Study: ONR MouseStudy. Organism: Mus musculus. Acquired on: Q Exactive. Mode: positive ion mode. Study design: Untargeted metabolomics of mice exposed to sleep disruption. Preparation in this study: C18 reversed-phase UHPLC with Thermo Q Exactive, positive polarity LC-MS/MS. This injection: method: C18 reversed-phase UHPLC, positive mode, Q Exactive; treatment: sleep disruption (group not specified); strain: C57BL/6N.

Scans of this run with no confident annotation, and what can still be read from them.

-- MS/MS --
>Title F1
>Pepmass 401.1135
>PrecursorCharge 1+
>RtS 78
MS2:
Mz:70.066 I:11 ion:C4H8N+
Mz:72.081 I:21 ion:C4H10N+
Mz:84.081 I:9 ion:C5H10N+
Mz:86.096 I:11 ion:C5H12N+
Mz:99.055 I:11 ion:C4H7N2O+
Mz:110.071 I:6
Mz:114.066 I:20
Mz:116.071 I:23 ion:C5H10NO2+
Mz:142.086 I:9 ion:C7H12NO2+
Mz:159.059 I:28 ion:C6H11N2OS+
Mz:175.054 I:6 ion:C6H11N2O2S+
Mz:184.097 I:8 ion:C9H14NO3+
Mz:187.071 I:9
Mz:201.069 I:9 ion:C8H13N2O2S+
Mz:303.137 I:100 ion:C13H23N2O4S+ (loss of H3PO4)
Mz:304.140 I:16
-> [M+H]+ of C13H25N2O8PS; best candidate, uncertain: S-acetylphosphopantotheine, CC(=O)SCCNC(=O)CCNC(=O)C(O)C(C)(C)COP(=O)(O)O. Likely class: Carboxylic acids and derivatives. Estimated probability 0.63.
Structure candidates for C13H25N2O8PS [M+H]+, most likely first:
- S-acetylphosphopantotheine, CC(=O)SCCNC(=O)CCNC(=O)C(O)C(C)(C)COP(=O)(O)O (0.63)
- not listed (0.37)

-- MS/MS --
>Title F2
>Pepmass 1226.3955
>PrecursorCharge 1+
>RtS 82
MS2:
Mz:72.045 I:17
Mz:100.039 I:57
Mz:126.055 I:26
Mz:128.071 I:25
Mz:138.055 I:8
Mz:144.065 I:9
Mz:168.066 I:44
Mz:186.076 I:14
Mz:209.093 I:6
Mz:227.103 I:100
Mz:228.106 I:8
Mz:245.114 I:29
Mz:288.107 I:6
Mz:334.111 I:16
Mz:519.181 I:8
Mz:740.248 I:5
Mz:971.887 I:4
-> Fragments with one fitting formula: 168.066 C8H10NO3+, 144.065 C6H10NO3+, 138.055 C7H8NO2+, 128.071 C6H10NO2+, 100.039 C4H6NO2+, 72.045 C3H6NO+.

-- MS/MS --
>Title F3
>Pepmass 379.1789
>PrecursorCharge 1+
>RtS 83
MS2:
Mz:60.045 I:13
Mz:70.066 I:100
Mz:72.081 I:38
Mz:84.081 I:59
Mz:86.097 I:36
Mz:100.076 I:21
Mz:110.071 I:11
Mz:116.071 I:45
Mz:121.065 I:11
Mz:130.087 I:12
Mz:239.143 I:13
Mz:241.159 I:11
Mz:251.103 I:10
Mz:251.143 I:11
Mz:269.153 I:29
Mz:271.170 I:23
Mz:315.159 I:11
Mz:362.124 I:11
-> Fragments with one fitting formula: 130.087 C6H12NO2+, 121.065 C8H9O+, 116.071 C5H10NO2+, 110.071 C5H8N3+, 100.076 C5H10NO+, 86.097 C5H12N+, 84.081 C5H10N+, 72.081 C4H10N+, 70.066 C4H8N+, 60.045 C2H6NO+. Often a marker: 86.097 (leucine or isoleucine immonium), 84.081 (lysine or pipecolate immonium), 70.066 (proline immonium); isomers are possible. Candidate ion formulas, none certain: C19H28N2O4P+ (score 0.15, explains 93%).

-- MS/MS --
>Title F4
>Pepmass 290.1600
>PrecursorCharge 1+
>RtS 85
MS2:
Mz:70.065 I:52 ion:C4H8N+
Mz:72.081 I:29 ion:C4H10N+
Mz:84.081 I:100 ion:C5H10N+
Mz:84.960 I:32
Mz:86.096 I:74 ion:C5H12N+
Mz:90.977 I:33
Mz:95.085 I:82 ion:C7H11+
Mz:109.065 I:15 ion:C7H9O+
Mz:116.071 I:25 ion:C5H10NO2+
Mz:129.125 I:29
Mz:132.102 I:33 ion:C6H14NO2+
Mz:135.044 I:29 ion:C8H7O2+
Mz:137.024 I:54 ion:C7H5O3+
Mz:159.077 I:16
Mz:163.039 I:62
Mz:173.096 I:29 ion:C12H13O+
Mz:191.107 I:31 ion:C12H15O2+ (loss of CH9NO4)
Mz:237.113 I:22 ion:C13H17O4+ (loss of 2 H2O + NH3)
-> Ion formula probably C13H24NO6+. This scan alone may not settle the call. Estimated probability 0.86.

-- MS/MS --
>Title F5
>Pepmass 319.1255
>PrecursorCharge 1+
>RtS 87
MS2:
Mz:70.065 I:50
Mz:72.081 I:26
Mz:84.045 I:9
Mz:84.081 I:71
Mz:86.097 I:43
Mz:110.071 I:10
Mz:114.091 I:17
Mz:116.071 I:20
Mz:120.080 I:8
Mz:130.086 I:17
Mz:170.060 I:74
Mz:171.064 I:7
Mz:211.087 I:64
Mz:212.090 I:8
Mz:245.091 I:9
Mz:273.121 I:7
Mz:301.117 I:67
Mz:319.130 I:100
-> Losses from the precursor: CH2O2 to 273.121. Fragments with one fitting formula: 130.086 C6H12NO2+, 120.080 C8H10N+, 116.071 C5H10NO2+, 110.071 C5H8N3+, 86.097 C5H12N+, 84.081 C5H10N+, 84.045 C4H6NO+, 72.081 C4H10N+, 70.065 C4H8N+. Often a marker: 86.097 (leucine or isoleucine immonium), 84.081 (lysine or pipecolate immonium), 70.065 (proline immonium); isomers are possible. Candidate ion formulas, none certain: C14H20N2NaO5+ (score 0.18, explains 97%).

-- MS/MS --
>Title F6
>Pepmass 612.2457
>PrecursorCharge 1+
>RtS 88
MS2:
Mz:70.065 I:80 ion:C4H8N+
Mz:84.045 I:13 ion:C4H6NO+
Mz:84.081 I:12 ion:C5H10N+
Mz:101.071 I:16 ion:C4H9N2O+
Mz:115.087 I:9 ion:C5H11N2O+
Mz:116.071 I:100 ion:C5H10NO2+
Mz:129.066 I:11 ion:C5H9N2O2+
Mz:173.092 I:38 ion:C7H13N2O3+
Mz:180.113 I:9 ion:C9H14N3O+
Mz:181.097 I:16 ion:C9H13N2O2+
Mz:208.108 I:34 ion:C10H14N3O2+
Mz:209.092 I:37 ion:C10H13N2O3+
Mz:273.083 I:11 ion:C9H13N4O6+
Mz:336.099 I:11
Mz:369.123 I:10
Mz:373.152 I:10
Mz:462.266 I:9
Mz:594.235 I:11 ion:C25H36N7O8S+ (loss of H2O)
-> Ion C25H38N7O9S+, likely [M+H]+ of C25H37N7O9S; structure open. Estimated probability 0.72.

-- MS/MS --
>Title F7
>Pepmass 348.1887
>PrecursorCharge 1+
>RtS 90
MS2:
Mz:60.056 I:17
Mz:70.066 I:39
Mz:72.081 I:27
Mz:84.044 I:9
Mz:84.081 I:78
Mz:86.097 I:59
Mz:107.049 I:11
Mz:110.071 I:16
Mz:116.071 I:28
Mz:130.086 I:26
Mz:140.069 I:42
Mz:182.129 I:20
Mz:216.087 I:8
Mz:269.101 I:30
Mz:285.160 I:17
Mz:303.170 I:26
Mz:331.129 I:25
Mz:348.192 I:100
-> Fragments with one fitting formula: 130.086 C6H12NO2+, 116.071 C5H10NO2+, 110.071 C5H8N3+, 107.049 C7H7O+, 86.097 C5H12N+, 84.081 C5H10N+, 84.044 C4H6NO+, 72.081 C4H10N+, 70.066 C4H8N+. Often a marker: 110.071 (histidine immonium), 86.097 (leucine or isoleucine immonium), 84.081 (lysine or pipecolate immonium); isomers are possible.

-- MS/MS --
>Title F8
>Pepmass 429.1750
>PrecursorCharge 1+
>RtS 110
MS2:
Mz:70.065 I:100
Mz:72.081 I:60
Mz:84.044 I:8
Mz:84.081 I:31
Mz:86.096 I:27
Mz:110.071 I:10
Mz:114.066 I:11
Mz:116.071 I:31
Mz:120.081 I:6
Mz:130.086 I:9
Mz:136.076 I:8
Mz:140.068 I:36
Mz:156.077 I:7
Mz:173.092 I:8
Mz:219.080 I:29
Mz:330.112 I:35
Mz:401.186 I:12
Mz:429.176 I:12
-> Fragments with one fitting formula: 173.092 C7H13N2O3+, 136.076 C8H10NO+, 120.081 C8H10N+, 116.071 C5H10NO2+, 110.071 C5H8N3+, 86.096 C5H12N+, 84.081 C5H10N+, 84.044 C4H6NO+, 72.081 C4H10N+, 70.065 C4H8N+. Often a marker: 86.096 (leucine or isoleucine immonium), 84.081 (lysine or pipecolate immonium), 70.065 (proline immonium); isomers are possible.

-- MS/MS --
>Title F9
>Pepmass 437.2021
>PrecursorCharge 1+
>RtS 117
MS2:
Mz:70.065 I:14 ion:C4H8N+
Mz:72.081 I:6 ion:C4H10N+
Mz:84.044 I:4 ion:C4H6NO+
Mz:84.081 I:8 ion:C5H10N+
Mz:86.097 I:7 ion:C5H12N+
Mz:107.049 I:12 ion:C7H7O+
Mz:116.071 I:39 ion:C5H10NO2+
Mz:120.081 I:100 ion:C8H10N+
Mz:121.084 I:7
Mz:136.076 I:8 ion:C8H10NO+
Mz:263.138 I:4 ion:C14H19N2O3+
Mz:304.129 I:12 ion:C15H18N3O4+
-> Ion formula probably C20H29N4O7+. The call may need more than this one scan. Estimated probability 0.64.

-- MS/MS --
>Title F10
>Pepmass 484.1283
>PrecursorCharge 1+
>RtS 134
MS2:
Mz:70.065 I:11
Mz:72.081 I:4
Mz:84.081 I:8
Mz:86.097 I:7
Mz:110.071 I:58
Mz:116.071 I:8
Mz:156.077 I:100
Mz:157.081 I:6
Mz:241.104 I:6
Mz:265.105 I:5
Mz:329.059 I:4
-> Fragments with one fitting formula: 116.071 C5H10NO2+, 110.071 C5H8N3+, 86.097 C5H12N+, 84.081 C5H10N+, 70.065 C4H8N+. Often a marker: 110.071 (histidine immonium); isomers are possible. Candidate ion formulas, none certain: C16H23N5NaO11+ (score 0.14, explains 93%).

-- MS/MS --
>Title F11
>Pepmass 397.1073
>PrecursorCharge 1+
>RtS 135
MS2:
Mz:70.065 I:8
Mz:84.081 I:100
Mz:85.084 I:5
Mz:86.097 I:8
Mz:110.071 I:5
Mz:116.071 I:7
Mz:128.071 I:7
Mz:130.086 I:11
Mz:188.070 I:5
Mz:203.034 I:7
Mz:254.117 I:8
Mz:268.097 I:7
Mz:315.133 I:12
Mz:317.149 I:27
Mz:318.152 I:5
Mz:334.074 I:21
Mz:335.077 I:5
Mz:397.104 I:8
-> Fragments with one fitting formula: 130.086 C6H12NO2+, 128.071 C6H10NO2+, 116.071 C5H10NO2+, 86.097 C5H12N+, 84.081 C5H10N+, 70.065 C4H8N+. Often a marker: 84.081 (lysine or pipecolate immonium); isomers are possible.

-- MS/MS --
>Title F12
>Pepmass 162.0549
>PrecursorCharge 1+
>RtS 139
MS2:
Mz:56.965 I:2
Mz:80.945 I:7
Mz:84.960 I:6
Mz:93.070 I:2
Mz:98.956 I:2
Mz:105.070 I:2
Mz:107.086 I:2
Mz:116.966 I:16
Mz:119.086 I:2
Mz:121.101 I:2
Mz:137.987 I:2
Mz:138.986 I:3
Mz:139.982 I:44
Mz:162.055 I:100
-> Ion formula probably C9H8NO2+. This scan alone may not settle the call.

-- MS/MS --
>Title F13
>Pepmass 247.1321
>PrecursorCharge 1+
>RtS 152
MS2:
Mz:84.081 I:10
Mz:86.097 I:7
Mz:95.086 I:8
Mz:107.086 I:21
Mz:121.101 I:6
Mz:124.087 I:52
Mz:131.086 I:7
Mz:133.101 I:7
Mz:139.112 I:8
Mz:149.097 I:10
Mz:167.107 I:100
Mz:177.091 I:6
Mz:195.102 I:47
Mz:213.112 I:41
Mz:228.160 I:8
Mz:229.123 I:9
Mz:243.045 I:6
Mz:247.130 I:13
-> Fragments with one fitting formula: 149.097 C10H13O+, 131.086 C10H11+, 124.087 C6H10N3+, 107.086 C8H11+, 95.086 C7H11+, 86.097 C5H12N+, 84.081 C5H10N+.

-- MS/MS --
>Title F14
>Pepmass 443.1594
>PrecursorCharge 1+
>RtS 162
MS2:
Mz:57.070 I:16 ion:C4H9+
Mz:84.081 I:7 ion:C5H10N+
Mz:85.065 I:9 ion:C5H9O+
Mz:86.097 I:8 ion:C5H12N+
Mz:103.039 I:11 ion:C4H7O3+
Mz:116.071 I:6 ion:C5H10NO2+
Mz:142.086 I:11 ion:C7H12NO2+
Mz:159.059 I:19 ion:C6H11N2OS+
Mz:183.042 I:6 ion:C5H12O5P+
Mz:184.097 I:12 ion:C9H14NO3+
Mz:243.116 I:11
Mz:261.127 I:47 ion:C11H21N2O3S+
Mz:262.130 I:8
Mz:299.139 I:15
Mz:317.150 I:20 ion:C15H26O5P+
Mz:345.184 I:100 ion:C16H29N2O4S+ (loss of H3PO4)
Mz:346.188 I:21
Mz:359.103 I:9 ion:C11H24N2O7PS+ (loss of C5H8O)
-> Ion C16H32N2O8PS+, likely [M+H]+ of C16H31N2O8PS; structure open. Likely class: Carboxylic acids and derivatives. Estimated probability 0.81.

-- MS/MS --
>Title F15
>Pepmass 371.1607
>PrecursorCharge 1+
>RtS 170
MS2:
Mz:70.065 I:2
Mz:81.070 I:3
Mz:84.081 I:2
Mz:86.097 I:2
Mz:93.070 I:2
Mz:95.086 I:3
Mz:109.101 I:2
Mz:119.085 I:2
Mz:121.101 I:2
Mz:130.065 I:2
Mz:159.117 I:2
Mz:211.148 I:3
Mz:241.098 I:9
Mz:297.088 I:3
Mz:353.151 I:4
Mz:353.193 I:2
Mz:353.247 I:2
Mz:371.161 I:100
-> Losses from the precursor: H2O to 353.151. Candidate ion formulas, none certain: C20H23N2O5+ (score 0.63, explains 91%). Top candidate: [M+H]+ of C20H22N2O5. Assuming C20H23N2O5+: fragments: 353.151 C20H21N2O4+, 297.088 C16H13N2O4+, 241.098 C14H13N2O2+, 211.148 C16H19+, 159.117 C12H15+, 130.065 C9H8N+, 119.085 C9H11+, 109.101 C8H13+, 95.086 C7H11+, 93.070 C7H9+, 86.097 C5H12N+, 84.081 C5H10N+, 81.070 C6H9+, 70.065 C4H8N+.

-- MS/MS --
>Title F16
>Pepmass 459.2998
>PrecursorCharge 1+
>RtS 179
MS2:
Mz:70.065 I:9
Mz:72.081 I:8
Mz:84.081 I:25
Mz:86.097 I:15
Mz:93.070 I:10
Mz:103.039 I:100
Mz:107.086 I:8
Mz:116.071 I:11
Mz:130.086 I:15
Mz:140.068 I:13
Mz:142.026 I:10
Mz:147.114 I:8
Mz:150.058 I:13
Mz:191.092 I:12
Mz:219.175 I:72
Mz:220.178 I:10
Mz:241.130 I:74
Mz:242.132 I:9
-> Fragments with one fitting formula: 116.071 C5H10NO2+, 107.086 C8H11+, 103.039 C4H7O3+, 93.070 C7H9+, 86.097 C5H12N+, 84.081 C5H10N+, 72.081 C4H10N+, 70.065 C4H8N+. Often a marker: 86.097 (leucine or isoleucine immonium), 84.081 (lysine or pipecolate immonium); isomers are possible. Candidate ion formulas, none certain: C22H43N4O4S+ (score 0.08, explains 88%).

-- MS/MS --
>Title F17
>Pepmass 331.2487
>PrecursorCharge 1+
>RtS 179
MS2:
Mz:67.055 I:17 ion:C5H7+
Mz:81.070 I:30 ion:C6H9+
Mz:93.070 I:20 ion:C7H9+
Mz:95.086 I:37 ion:C7H11+
Mz:107.049 I:39 ion:C7H7O+
Mz:107.086 I:20 ion:C8H11+
Mz:109.101 I:18 ion:C8H13+
Mz:121.101 I:34
Mz:123.044 I:32 ion:C7H7O2+
Mz:133.065 I:35 ion:C9H9O+
Mz:135.117 I:23 ion:C10H15+
Mz:149.060 I:100 ion:C9H9O2+
Mz:153.018 I:32
Mz:271.060 I:62
Mz:277.216 I:31 ion:C18H29O2+ (loss of 3 H2O)
Mz:279.101 I:23
Mz:297.111 I:32
Mz:315.122 I:34
-> Ion formula probably C18H35O5+. Estimated probability 0.50.

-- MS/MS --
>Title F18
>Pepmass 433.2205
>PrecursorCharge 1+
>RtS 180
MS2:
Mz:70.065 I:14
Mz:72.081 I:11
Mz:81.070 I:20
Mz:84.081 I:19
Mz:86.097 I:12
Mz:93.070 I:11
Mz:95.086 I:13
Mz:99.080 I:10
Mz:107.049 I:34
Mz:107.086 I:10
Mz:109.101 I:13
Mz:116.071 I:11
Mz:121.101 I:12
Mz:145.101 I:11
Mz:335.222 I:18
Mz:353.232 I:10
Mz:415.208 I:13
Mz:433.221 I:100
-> Fragments with one fitting formula: 145.101 C11H13+, 116.071 C5H10NO2+, 109.101 C8H13+, 107.086 C8H11+, 95.086 C7H11+, 93.070 C7H9+, 86.097 C5H12N+, 84.081 C5H10N+, 81.070 C6H9+, 72.081 C4H10N+, 70.065 C4H8N+. Often a marker: 86.097 (leucine or isoleucine immonium), 84.081 (lysine or pipecolate immonium), 70.065 (proline immonium); isomers are possible.

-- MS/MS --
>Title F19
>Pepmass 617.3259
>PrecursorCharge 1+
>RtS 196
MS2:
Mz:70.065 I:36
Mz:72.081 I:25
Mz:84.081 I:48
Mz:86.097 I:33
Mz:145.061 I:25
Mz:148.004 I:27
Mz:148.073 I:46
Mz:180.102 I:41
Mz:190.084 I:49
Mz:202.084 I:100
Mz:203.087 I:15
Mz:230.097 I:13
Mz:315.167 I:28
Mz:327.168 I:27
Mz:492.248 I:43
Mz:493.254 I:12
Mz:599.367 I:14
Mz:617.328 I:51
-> Fragments with one fitting formula: 86.097 C5H12N+, 84.081 C5H10N+, 72.081 C4H10N+, 70.065 C4H8N+. Often a marker: 86.097 (leucine or isoleucine immonium), 84.081 (lysine or pipecolate immonium), 70.065 (proline immonium); isomers are possible.

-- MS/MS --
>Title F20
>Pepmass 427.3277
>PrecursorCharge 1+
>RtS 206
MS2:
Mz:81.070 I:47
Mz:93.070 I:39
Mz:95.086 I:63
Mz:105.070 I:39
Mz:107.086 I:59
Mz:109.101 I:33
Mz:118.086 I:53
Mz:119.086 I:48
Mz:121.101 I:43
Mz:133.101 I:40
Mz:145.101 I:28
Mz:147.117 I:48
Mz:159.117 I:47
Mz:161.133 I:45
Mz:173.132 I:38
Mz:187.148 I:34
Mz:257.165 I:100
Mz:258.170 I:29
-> Fragments with one fitting formula: 173.132 C13H17+, 161.133 C12H17+, 159.117 C12H15+, 147.117 C11H15+, 145.101 C11H13+, 119.086 C9H11+, 118.086 C5H12NO2+, 109.101 C8H13+, 107.086 C8H11+, 105.070 C8H9+, 95.086 C7H11+, 93.070 C7H9+, 81.070 C6H9+. Candidate ion formulas, none certain: C22H43N4O4+ (score 0.29, explains 92%).

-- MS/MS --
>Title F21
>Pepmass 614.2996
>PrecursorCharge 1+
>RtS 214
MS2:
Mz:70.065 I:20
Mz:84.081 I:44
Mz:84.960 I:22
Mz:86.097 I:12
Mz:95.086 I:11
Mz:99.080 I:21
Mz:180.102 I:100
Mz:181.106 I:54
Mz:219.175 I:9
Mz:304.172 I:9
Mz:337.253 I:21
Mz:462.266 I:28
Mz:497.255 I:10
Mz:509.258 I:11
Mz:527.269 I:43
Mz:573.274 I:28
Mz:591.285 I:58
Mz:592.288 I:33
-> Fragments with one fitting formula: 95.086 C7H11+, 86.097 C5H12N+, 84.081 C5H10N+, 70.065 C4H8N+. Often a marker: 84.081 (lysine or pipecolate immonium), 70.065 (proline immonium); isomers are possible.

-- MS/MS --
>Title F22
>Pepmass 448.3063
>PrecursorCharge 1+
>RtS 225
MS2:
Mz:74.072 I:2
Mz:81.070 I:6 ion:C6H9+
Mz:84.081 I:3 ion:C5H10N+
Mz:93.070 I:3 ion:C7H9+
Mz:95.085 I:5 ion:C7H11+
Mz:107.086 I:4 ion:C8H11+
Mz:109.101 I:3 ion:C8H13+
Mz:119.085 I:4 ion:C9H11+
Mz:121.101 I:4
Mz:133.102 I:3
Mz:137.046 I:6 ion:C7H7NO2+•
Mz:145.101 I:4 ion:C11H13+
Mz:147.117 I:3 ion:C11H15+
Mz:159.117 I:3 ion:C12H15+
Mz:161.133 I:2 ion:C12H17+
Mz:253.196 I:2 ion:C19H25+
Mz:271.207 I:2 ion:C19H27O+
Mz:448.309 I:100 ion:C26H42NO5+ (precursor)
-> Ion formula probably C26H42NO5+. This scan alone may not settle the call. Estimated probability 0.78.

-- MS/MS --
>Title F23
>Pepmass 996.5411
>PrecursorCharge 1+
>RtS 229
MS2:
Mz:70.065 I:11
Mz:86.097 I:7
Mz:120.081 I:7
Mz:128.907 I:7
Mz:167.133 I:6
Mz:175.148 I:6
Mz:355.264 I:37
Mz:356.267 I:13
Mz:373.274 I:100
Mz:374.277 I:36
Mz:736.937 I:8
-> Fragments with one fitting formula: 120.081 C8H10N+, 86.097 C5H12N+, 70.065 C4H8N+.

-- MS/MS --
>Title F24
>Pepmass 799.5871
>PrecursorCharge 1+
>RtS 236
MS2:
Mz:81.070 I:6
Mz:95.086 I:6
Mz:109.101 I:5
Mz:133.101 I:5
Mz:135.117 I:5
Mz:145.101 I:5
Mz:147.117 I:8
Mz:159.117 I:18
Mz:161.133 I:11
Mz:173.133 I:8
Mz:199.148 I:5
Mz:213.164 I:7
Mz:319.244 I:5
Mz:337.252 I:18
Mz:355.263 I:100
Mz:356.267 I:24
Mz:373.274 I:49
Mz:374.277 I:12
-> Fragments with one fitting formula: 173.133 C13H17+, 161.133 C12H17+, 159.117 C12H15+, 147.117 C11H15+, 135.117 C10H15+, 109.101 C8H13+, 95.086 C7H11+, 81.070 C6H9+.

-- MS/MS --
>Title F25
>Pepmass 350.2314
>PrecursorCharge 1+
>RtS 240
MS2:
Mz:81.070 I:7 ion:C6H9+
Mz:95.086 I:11 ion:C7H11+
Mz:107.086 I:8 ion:C8H11+
Mz:121.101 I:8
Mz:125.096 I:8 ion:C8H13O+
Mz:135.117 I:8 ion:C10H15+
Mz:175.112 I:7 ion:C12H15O+
Mz:195.117 I:13
Mz:251.180 I:37 ion:C19H23+ (loss of CH9NO4)
Mz:252.182 I:10
Mz:269.190 I:100 ion:C19H25O+ (loss of CH7NO3)
Mz:270.193 I:22
Mz:287.201 I:12 ion:C19H27O2+ (loss of CH5NO2)
Mz:297.185 I:12 ion:C20H25O2+ (loss of 2 H2O + NH3)
Mz:305.211 I:28 ion:C19H29O3+ (loss of CH3NO)
Mz:315.195 I:74 ion:C20H27O3+ (loss of H2O + NH3)
Mz:316.199 I:19
Mz:333.205 I:7 ion:C20H29O4+ (loss of NH3)
-> Tentatively CC(C)(O)c1ccc2c(c1)C(O)CC1C(C)(C(=O)O)CCCC21C or a related isomer (C20H28O4, [M+NH4]+). Estimated probability 0.63.
Structure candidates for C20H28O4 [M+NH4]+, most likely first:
- CC(C)(O)c1ccc2c(c1)C(O)CC1C(C)(C(=O)O)CCCC21C (0.27)
- CC(CO)c1ccc2c(c1)C(O)CC1C(C)(C(=O)O)CCCC21C (0.12)
- 1beta,7beta-Dihydroxydehydroabietic acid, CC(C)c1ccc2c(c1)C(O)CC1C(C)(C(=O)O)CCC(O)C21C (0.05)
- CC(C)(O)c1ccc2c(c1)CCC1C(C)(C(=O)O)CCC(O)C21C (0.03)
- CC(O)(CO)c1ccc2c(c1)CCC1C(C)(C(=O)O)CCCC21C (0.03)
- not listed (0.50)
